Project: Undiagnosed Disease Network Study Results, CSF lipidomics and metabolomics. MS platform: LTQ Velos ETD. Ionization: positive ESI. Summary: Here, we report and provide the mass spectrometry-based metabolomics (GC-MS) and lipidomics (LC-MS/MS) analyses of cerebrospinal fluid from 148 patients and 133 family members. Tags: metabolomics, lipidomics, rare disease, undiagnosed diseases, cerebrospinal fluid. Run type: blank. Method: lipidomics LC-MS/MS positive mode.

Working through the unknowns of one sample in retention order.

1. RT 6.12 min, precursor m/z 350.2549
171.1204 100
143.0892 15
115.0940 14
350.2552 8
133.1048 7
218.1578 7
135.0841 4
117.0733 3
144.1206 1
Tentative formulas, best first: C18H40NOS2+ (score 0.14, explains 82%). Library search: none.

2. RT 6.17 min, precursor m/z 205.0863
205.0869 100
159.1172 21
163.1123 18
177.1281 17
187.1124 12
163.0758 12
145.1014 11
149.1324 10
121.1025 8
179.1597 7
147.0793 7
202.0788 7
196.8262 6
Ion formula probably C12H13O3+. This scan alone may not settle the call.

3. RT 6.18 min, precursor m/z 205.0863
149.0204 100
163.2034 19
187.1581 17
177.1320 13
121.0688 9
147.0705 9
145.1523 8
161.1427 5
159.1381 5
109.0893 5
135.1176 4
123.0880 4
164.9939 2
Ion formula probably C12H13O3+. This scan alone may not settle the call. Much of the strong signal is not assigned to this ion.

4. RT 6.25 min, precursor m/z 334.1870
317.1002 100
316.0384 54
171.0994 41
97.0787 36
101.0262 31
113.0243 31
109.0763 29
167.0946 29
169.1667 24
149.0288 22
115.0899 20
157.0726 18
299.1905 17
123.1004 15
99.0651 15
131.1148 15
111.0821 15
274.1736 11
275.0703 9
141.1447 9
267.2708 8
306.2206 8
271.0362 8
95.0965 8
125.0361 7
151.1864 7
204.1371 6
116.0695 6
By mass alone: 116.0695 C5H10NO2+, 113.0243 C5H5O3+, 111.0821 C7H11O+, 109.0763 C6H9N2+, 99.0651 C3H7N4+. Formula: undetermined. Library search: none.

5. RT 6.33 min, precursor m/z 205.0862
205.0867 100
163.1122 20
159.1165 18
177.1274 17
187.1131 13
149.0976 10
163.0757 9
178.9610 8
Ion formula probably C12H13O3+. This scan alone may not settle the call.

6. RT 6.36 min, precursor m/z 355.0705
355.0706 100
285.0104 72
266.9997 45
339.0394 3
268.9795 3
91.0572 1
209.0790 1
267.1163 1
Reads as siloxane background ion. (p = 0.95)

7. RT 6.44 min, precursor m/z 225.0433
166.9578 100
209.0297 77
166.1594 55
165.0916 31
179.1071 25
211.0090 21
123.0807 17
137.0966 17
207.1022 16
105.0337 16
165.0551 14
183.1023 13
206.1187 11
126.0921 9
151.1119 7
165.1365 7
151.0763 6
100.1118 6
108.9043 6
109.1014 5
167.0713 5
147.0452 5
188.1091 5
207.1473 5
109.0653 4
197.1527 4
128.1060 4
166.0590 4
Formula: undetermined. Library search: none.

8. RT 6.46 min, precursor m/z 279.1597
149.0237 100 C8H5O3+ (C8H18O lost)
279.1581 4 precursor
168.8264 1
230.1861 1
223.7652 1
274.9545 1
262.7988 1
220.2119 1
C16H23O4+; most likely C16H22O4 as [M+H]+. No structure assigned. (p = 0.87).
Candidates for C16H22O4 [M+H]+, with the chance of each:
  15% Dibutyl phthalate, CCCCOC(=O)c1ccccc1C(=O)OCCCC
  6% Diisobutyl phthalate, CC(C)COC(=O)c1ccccc1C(=O)OCC(C)C
  6% Octyl hydrogen phthalate, CCCCCCCCOC(=O)c1ccccc1C(=O)O
  73% something else

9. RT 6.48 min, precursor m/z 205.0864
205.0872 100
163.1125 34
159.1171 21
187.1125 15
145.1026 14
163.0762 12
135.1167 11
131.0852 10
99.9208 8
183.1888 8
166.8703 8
Ion formula probably C12H13O3+. This scan alone may not settle the call.

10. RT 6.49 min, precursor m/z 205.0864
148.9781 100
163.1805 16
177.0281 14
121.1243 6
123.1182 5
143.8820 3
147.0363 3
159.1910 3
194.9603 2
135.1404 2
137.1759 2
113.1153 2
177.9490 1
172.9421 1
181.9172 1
Composition C12H13O3+; not identified further. This scan alone may not settle the call. Much of the strong signal is not assigned to this ion.

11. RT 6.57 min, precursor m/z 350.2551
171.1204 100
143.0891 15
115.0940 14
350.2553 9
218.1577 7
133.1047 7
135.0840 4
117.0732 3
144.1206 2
Tentative formulas, best first: C18H40NOS2+ (score 0.13, explains 82%). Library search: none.

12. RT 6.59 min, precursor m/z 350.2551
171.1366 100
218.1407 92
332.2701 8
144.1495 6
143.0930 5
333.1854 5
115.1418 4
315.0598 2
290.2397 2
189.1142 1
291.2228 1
By mass alone: 144.1495 C7H18N3+. Tentative formulas, best first: C17H36NO6+ (score 0.25, explains 70%); C18H32N5O2+ (score 0.21, explains 70%). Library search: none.

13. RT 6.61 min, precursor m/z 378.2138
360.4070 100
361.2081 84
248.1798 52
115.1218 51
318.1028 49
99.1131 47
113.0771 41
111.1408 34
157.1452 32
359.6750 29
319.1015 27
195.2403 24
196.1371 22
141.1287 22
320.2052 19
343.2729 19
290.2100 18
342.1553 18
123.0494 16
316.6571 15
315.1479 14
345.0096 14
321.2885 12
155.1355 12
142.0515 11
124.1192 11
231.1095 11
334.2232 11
Neutral losses: CO2 to 334.2232. By mass alone: 141.1287 C9H17O+, 115.1218 C6H15N2+. Formula: undetermined. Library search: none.

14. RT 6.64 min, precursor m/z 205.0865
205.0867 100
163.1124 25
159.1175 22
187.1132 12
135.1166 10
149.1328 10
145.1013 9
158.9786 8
Ion formula probably C12H13O3+. This scan alone may not settle the call.

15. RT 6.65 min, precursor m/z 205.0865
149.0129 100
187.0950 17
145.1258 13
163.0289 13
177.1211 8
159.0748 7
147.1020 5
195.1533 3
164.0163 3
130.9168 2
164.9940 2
Ion formula probably C12H13O3+. This scan alone may not settle the call. Much of the strong signal is not assigned to this ion.

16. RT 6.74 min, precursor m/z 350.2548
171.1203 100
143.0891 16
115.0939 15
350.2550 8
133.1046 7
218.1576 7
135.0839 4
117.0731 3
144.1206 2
Tentative formulas, best first: C18H40NOS2+ (score 0.10, explains 81%). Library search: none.

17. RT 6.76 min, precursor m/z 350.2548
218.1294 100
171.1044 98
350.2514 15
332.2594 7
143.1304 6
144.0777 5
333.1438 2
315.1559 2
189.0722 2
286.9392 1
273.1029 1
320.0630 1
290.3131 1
Tentative formulas, best first: C17H36NO6+ (score 0.28, explains 70%). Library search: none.

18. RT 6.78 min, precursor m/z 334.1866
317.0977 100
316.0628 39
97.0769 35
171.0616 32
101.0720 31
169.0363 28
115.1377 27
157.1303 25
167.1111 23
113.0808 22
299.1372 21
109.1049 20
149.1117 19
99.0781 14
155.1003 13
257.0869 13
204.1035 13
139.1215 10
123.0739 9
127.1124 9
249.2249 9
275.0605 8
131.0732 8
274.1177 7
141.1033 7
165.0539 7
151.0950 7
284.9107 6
By mass alone: 113.0808 C4H9N4+, 101.0720 C4H9N2O+, 97.0769 C5H9N2+. Formula: undetermined. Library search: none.

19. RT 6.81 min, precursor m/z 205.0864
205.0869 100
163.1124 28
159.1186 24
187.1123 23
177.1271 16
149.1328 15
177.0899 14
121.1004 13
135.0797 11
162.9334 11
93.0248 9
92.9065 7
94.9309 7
Composition C12H13O3+; not identified further. This scan alone may not settle the call.
